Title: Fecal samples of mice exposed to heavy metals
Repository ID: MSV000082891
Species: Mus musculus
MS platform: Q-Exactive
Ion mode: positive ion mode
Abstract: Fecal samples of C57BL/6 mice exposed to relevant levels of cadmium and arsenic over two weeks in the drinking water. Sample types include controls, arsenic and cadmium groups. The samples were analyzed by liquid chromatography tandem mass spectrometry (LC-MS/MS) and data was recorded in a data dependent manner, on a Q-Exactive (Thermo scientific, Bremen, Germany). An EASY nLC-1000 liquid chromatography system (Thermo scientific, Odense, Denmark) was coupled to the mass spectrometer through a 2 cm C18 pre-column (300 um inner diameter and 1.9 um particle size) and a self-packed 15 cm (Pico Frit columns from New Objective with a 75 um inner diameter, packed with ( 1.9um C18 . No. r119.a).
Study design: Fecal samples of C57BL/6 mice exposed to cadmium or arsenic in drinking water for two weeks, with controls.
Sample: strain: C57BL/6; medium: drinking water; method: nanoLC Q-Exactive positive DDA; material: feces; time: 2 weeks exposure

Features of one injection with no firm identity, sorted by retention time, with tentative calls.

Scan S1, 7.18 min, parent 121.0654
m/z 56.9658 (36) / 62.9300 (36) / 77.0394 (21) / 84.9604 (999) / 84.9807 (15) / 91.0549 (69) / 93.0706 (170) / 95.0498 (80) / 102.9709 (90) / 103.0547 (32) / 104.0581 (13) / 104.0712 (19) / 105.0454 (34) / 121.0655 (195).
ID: Best ion formula, uncertain: C8H9O+. Another ion of the same compound would help confirm this. Some main peaks are unassigned, so the spectrum may be mixed.

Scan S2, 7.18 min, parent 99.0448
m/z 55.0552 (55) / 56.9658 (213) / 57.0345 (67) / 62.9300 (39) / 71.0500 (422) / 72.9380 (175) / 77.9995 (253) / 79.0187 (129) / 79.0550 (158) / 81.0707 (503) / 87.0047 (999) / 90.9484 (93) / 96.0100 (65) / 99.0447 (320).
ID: Best ion formula, uncertain: C5H7O2+. Some main peaks are unassigned, so the spectrum may be mixed.

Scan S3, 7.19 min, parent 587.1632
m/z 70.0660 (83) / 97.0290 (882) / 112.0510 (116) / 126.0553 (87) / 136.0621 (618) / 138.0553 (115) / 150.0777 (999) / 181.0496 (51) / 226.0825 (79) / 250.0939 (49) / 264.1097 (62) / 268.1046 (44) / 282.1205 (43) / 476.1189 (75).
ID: [M+H]+ of C20H27N8O11P, probably CNc1ncnc2c1ncn2C1OC(CO)C(OP(=O)(O)OCC2OC(n3ccc(N)nc3=O)C(O)C2O)C1O.
Peak formulas, by exact mass: 136.0621 C5H6N5+ protonated adenine; 126.0553 C6H8NO2+; 112.0510 C4H6N3O+ (*n1ccc(N)nc1=O); 97.0290 C5H5O2+; 70.0660 C4H8N+
Possible structures for C20H27N8O11P [M+H]+ (probability): 0.71 CNc1ncnc2c1ncn2C1OC(CO)C(OP(=O)(O)OCC2OC(n3ccc(N)nc3=O)C(O)C2O)C1O; 0.29 other
